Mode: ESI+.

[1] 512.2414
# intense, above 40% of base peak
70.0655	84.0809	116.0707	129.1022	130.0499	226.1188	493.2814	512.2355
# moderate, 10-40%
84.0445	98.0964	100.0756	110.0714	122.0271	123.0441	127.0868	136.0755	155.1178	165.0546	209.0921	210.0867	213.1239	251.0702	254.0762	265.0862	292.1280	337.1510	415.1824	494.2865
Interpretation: Low-mass fragments fit 130.0499 C5H8NO3+, 116.0707 C5H10NO2+, 98.0964 C6H12N+, 84.0809 C5H10N+, 84.0445 C4H6NO+, 70.0655 C4H8N+. Often a marker: 84.0809 (lysine or pipecolate immonium), 84.0445 (glutamate or glutamine fragment), 70.0655 (proline immonium); isomers are possible. tR 0.6 min.

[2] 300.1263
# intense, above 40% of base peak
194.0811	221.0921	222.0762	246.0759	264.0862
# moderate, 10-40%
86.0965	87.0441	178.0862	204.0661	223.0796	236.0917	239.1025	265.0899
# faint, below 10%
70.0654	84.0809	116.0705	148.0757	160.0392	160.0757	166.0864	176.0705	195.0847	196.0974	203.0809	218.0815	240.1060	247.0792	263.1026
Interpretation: Low-mass fragments fit 116.0705 C5H10NO2+, 87.0441 C4H7O2+, 86.0965 C5H12N+, 84.0809 C5H10N+, 70.0654 C4H8N+. tR 0.9 min.

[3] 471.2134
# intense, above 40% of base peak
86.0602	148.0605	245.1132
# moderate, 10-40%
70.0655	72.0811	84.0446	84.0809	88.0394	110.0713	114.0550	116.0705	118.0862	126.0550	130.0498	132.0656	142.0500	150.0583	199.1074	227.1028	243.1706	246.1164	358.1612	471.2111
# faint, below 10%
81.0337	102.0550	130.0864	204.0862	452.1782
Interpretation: Low-mass fragments fit 142.0500 C6H8NO3+, 132.0656 C5H10NO3+, 130.0498 C5H8NO3+, 118.0862 C5H12NO2+, 116.0705 C5H10NO2+, 114.0550 C5H8NO2+, 102.0550 C4H8NO2+, 88.0394 C3H6NO2+, 86.0602 C4H8NO+, 84.0809 C5H10N+, 84.0446 C4H6NO+, 72.0811 C4H10N+, 70.0655 C4H8N+. Often a marker: 84.0809 (lysine or pipecolate immonium), 84.0446 (glutamate or glutamine fragment); isomers are possible. tR 0.3 min.

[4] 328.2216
# intense, above 40% of base peak
72.0811 [C4H10N+]	86.0965 [C5H12N+]	116.0707 [C5H10NO2+]	185.1649 [C10H21N2O+]
# moderate, 10-40%
70.0655 [C4H8N+]	84.0809 [C5H10N+]	213.1598 [C11H21N2O2+]	222.1126
# faint, below 10%
84.0446	87.0998	110.0714 [C5H8N3+]	114.0664	117.0743	120.0807	129.1025	130.0867	186.1685	194.1173 [C11H16NO2+]	214.1622	217.1194 [C9H17N2O4+]	281.1681	311.1473	314.1711
Interpretation: Tentatively Leu-Val-Pro, CC(C)CC(N)C(=O)NC(C(=O)N1CCCC1C(=O)O)C(C)C or a related isomer (C16H29N3O4, [M+H]+). Likely class: Carboxylic acids and derivatives. tR 1.7 min.
Structure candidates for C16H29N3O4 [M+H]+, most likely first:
- Ile-Val-Pro, CCC(C)C(N)C(=O)NC(C(=O)N1CCCC1C(=O)O)C(C)C, p=0.10
- Val-Ile-Pro, CCC(C)C(NC(=O)C(N)C(C)C)C(=O)N1CCCC1C(=O)O, p=0.08
- Leu-Val-Pro, CC(C)CC(N)C(=O)NC(C(=O)N1CCCC1C(=O)O)C(C)C, p=0.06
- Val-Leu-Pro, CC(C)CC(NC(=O)C(N)C(C)C)C(=O)N1CCCC1C(=O)O, p=0.04
- none of these, p=0.72

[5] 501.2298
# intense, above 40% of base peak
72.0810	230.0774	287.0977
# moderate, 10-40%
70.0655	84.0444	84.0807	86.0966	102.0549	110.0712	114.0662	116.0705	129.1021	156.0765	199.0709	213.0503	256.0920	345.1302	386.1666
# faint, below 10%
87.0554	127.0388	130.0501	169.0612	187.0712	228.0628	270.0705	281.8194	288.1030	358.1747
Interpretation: Low-mass fragments fit 130.0501 C5H8NO3+, 116.0705 C5H10NO2+, 102.0549 C4H8NO2+, 87.0554 C3H7N2O+, 86.0966 C5H12N+, 84.0807 C5H10N+, 84.0444 C4H6NO+, 72.0810 C4H10N+, 70.0655 C4H8N+. Often a marker: 86.0966 (leucine or isoleucine immonium), 84.0807 (lysine or pipecolate immonium), 70.0655 (proline immonium); isomers are possible. tR 1.2 min.

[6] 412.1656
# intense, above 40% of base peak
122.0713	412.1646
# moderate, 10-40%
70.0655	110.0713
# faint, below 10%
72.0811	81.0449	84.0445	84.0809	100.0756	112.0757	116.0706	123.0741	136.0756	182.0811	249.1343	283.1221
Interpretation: Ranked ion formulas (unconfirmed): C25H22N3O3+, score 0.43. Low-mass fragments fit 116.0706 C5H10NO2+, 84.0809 C5H10N+, 70.0655 C4H8N+. tR 0.6 min.

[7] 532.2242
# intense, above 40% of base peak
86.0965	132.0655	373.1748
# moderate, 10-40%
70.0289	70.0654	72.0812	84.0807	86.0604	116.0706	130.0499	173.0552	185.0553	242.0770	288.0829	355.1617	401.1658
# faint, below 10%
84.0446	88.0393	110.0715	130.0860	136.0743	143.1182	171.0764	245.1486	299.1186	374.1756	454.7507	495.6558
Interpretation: Low-mass fragments fit 173.0552 C6H9N2O4+, 132.0655 C5H10NO3+, 130.0499 C5H8NO3+, 116.0706 C5H10NO2+, 88.0393 C3H6NO2+, 86.0965 C5H12N+, 86.0604 C4H8NO+, 84.0807 C5H10N+, 84.0446 C4H6NO+, 72.0812 C4H10N+, 70.0654 C4H8N+, 70.0289 C3H4NO+. Often a marker: 86.0965 (leucine or isoleucine immonium), 84.0807 (lysine or pipecolate immonium), 70.0654 (proline immonium); isomers are possible. tR 1.1 min.

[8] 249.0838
# intense, above 40% of base peak
70.0655 [C4H8N+]	72.0810 [C4H10N+]	84.0809 [C5H10N+]	86.0965 [C5H12N+]	208.0601 [C10H10NO4+ (H4NNa lost)]	232.0606	249.0852 [precursor]
# moderate, 10-40%
56.0499 [C3H6N+]	69.0702 [C5H9+]	70.0289 [C3H4NO+]	84.0445 [C4H6NO+]	86.0602 [C4H8NO+]	102.0551 [C4H8NO2+]	104.0528	109.0650 [C7H9O+]	110.0711	116.0706 [C5H10NO2+]	120.0807 [C8H10N+]	129.1025 [C6H13N2O+]	130.0498 [C5H8NO3+]	137.0598 [C8H9O2+]	152.0567	152.0708 [C8H10NO2+ (C2H4NNaO2 lost)]	156.0770	184.0973 [C9H14NO3+ (CNNaO lost)]	212.0918 [C10H14NO4+ (NNa lost)]
# faint, below 10%
147.0442 [C9H7O2+]	221.0928
Interpretation: Best ion formula, uncertain: C10H14N2NaO4+. tR 0.7 min.

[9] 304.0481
# intense, above 40% of base peak
85.0285 [C4H5O2+]	244.0273 [C9H10NO5S+ (C2H4O2 lost)]
# moderate, 10-40%
70.0655 [C4H8N+]	72.0811 [C4H10N+]	84.0809 [C5H10N+]	86.0965	100.0756 [C5H10NO+]	105.0698 [C8H9+]	116.0706 [C5H10NO2+]	125.0598 [C7H9O2+]	143.0704 [C7H11O3+]	146.0813	184.0066 [C7H6NO3S+]	202.0165 [C7H8NO4S+]	240.0323 [C10H10NO4S+ (CH2O2 + H2O lost)]	245.0303	245.1015	268.0272 [C11H10NO5S+ (2 H2O lost)]	285.1224	286.0375 [C11H12NO6S+ (H2O lost)]	304.0489 [precursor]
# faint, below 10%
60.0813 [C3H10N+]	109.0646 [C7H9O+]	110.0715	144.1020	161.0812	259.1657	287.0404
Interpretation: Best ion formula, uncertain: C11H14NO7S+. tR 1.2 min.

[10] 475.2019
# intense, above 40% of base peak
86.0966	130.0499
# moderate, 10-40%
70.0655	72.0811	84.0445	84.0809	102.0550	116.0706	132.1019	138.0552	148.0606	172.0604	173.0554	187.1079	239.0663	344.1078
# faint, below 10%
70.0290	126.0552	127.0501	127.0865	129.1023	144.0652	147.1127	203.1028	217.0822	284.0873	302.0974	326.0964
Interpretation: Low-mass fragments fit 173.0554 C6H9N2O4+, 147.1127 C6H15N2O2+, 144.0652 C6H10NO3+, 130.0499 C5H8NO3+, 127.0501 C5H7N2O2+, 116.0706 C5H10NO2+, 102.0550 C4H8NO2+, 86.0966 C5H12N+, 84.0809 C5H10N+, 84.0445 C4H6NO+, 72.0811 C4H10N+, 70.0655 C4H8N+, 70.0290 C3H4NO+. Often a marker: 86.0966 (leucine or isoleucine immonium), 84.0809 (lysine or pipecolate immonium), 84.0445 (glutamate or glutamine fragment); isomers are possible. tR 0.4 min.

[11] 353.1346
# intense, above 40% of base peak
70.0655 [C4H8N+]	72.0810 [C4H10N+]	84.0809 [C5H10N+]	86.0966 [C5H12N+]	120.0808 [C8H10N+]	146.0600 [C9H8NO+]	162.0549 [C9H8NO2+]	178.0497 [C9H8NO3+]
# moderate, 10-40%
84.0445 [C4H6NO+]	110.0713	116.0704 [C5H10NO2+]	129.1019 [C6H13N2O+]	130.0500 [C5H8NO3+]	130.0861 [C6H12NO2+]	136.0761 [C8H10NO+]	147.0438 [C9H7O2+]	148.0606 [C5H10NO4+]	156.0768	174.0548 [C10H8NO2+]	177.1021 [C10H13N2O+]	190.0497 [C10H8NO3+]	196.0611 [C9H10NO4+]	207.1116 [C11H15N2O2+]	208.0976 [C11H14NO3+]	271.0603 [C15H11O5+ (CH10N2O2 lost)]	289.1177 [C15H17N2O4+ (CH2O2 + H2O lost)]	335.1233 [C16H19N2O6+ (H2O lost)]	336.1094 [C16H18NO7+ (NH3 lost)]
Interpretation: Best ion formula, uncertain: C16H21N2O7+. tR 0.9 min.

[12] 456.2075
# intense, above 40% of base peak
132.1019 [C6H14NO2+]	229.1548
# moderate, 10-40%
70.0655 [C4H8N+]	72.0811 [C4H10N+]	84.0809 [C5H10N+]	86.0602 [C4H8NO+]	86.0966 [C5H12N+]	231.1340	258.1338 [C12H20NO5+]	276.1443 [C12H22NO6+]
# faint, below 10%
84.0445 [C4H6NO+]	85.0284 [C4H5O2+]	97.0282 [C5H5O2+]	110.0714	114.0550 [C5H8NO2+]	116.0706 [C5H10NO2+]	127.0390 [C6H7O3+]	129.1019	130.0497 [C5H8NO3+]	136.0757 [C8H10NO+]	137.0459	142.0500 [C6H8NO3+]	147.0440 [C9H7O2+]	199.1078	213.1230	227.1016	230.1384 [C11H20NO4+]	344.1815
Interpretation: Ion C18H34NO12+, likely [M+H]+ of C18H33NO12; structure open. A better scan would help confirm this. tR 0.4 min.
Structure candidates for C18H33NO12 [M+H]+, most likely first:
- CC(C)CC(NCC1(O)OC(CO)C(OC2OC(CO)C(O)C(O)C2O)C1O)C(=O)O, p=0.09
- CC(C)CC(NCC1(O)OCC(O)C(OC2OC(CO)C(O)C(O)C2O)C1O)C(=O)O, p=0.07
- none of these, p=0.84

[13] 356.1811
# intense, above 40% of base peak
70.0655 [C4H8N+]	84.0809 [C5H10N+]	86.0965 [C5H12N+]	163.0392 [C9H7O3+]	310.1754 [C15H24N3O4+ (CH2O2 lost)]	356.1815 [precursor]
# moderate, 10-40%
72.0811 [C4H10N+]	84.0443 [C4H6NO+]	95.0603 [C5H7N2+]	110.0712 [C5H8N3+]	116.0705 [C5H10NO2+]	127.0388 [C6H7O3+]	129.1022 [C6H13N2O+]	130.0865 [C6H12NO2+]	134.0963 [C9H12N+]	152.0707 [C8H10NO2+]	170.0815 [C8H12NO3+]	242.1493 [C11H20N3O3+]
# faint, below 10%
86.0601 [C4H8NO+]	112.1121 [C7H14N+]	120.0807 [C8H10N+]	122.0600 [C7H8NO+]	130.0499 [C5H8NO3+]	131.1179 [C6H15N2O+]	136.0761 [C8H10NO+]	156.0769 [C6H10N3O2+]	213.1233 [C10H17N2O3+]	311.1771
Interpretation: Best ion formula, uncertain: C16H26N3O6+. tR 0.9 min.

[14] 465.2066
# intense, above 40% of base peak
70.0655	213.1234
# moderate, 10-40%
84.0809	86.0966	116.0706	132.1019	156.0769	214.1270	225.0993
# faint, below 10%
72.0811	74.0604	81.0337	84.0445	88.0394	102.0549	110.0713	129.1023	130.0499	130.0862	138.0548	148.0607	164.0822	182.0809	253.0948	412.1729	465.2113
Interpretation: Low-mass fragments fit 130.0499 C5H8NO3+, 116.0706 C5H10NO2+, 102.0549 C4H8NO2+, 86.0966 C5H12N+, 84.0809 C5H10N+, 72.0811 C4H10N+, 70.0655 C4H8N+. Often a marker: 86.0966 (leucine or isoleucine immonium), 70.0655 (proline immonium); isomers are possible. tR 0.4 min.

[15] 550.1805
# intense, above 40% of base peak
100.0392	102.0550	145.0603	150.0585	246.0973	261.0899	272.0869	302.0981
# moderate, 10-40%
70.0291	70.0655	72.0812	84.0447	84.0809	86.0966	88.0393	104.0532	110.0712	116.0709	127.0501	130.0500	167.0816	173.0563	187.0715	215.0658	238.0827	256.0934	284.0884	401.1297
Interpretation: Low-mass fragments fit 145.0603 C5H9N2O3+, 130.0500 C5H8NO3+, 127.0501 C5H7N2O2+, 116.0709 C5H10NO2+, 102.0550 C4H8NO2+, 100.0392 C4H6NO2+, 88.0393 C3H6NO2+, 86.0966 C5H12N+, 84.0809 C5H10N+, 84.0447 C4H6NO+, 72.0812 C4H10N+, 70.0655 C4H8N+, 70.0291 C3H4NO+. Often a marker: 86.0966 (leucine or isoleucine immonium), 84.0809 (lysine or pipecolate immonium), 84.0447 (glutamate or glutamine fragment); isomers are possible. tR 1.2 min.

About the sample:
Sample origin: Mus musculus
Acquired on: Q Exactive
Preparation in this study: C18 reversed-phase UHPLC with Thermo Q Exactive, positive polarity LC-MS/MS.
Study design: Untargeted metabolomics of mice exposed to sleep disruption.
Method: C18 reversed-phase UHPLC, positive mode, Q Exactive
Treatment: sleep disruption (group not specified)
Strain: C57BL/6N
Project: ONR MouseStudy
MassIVE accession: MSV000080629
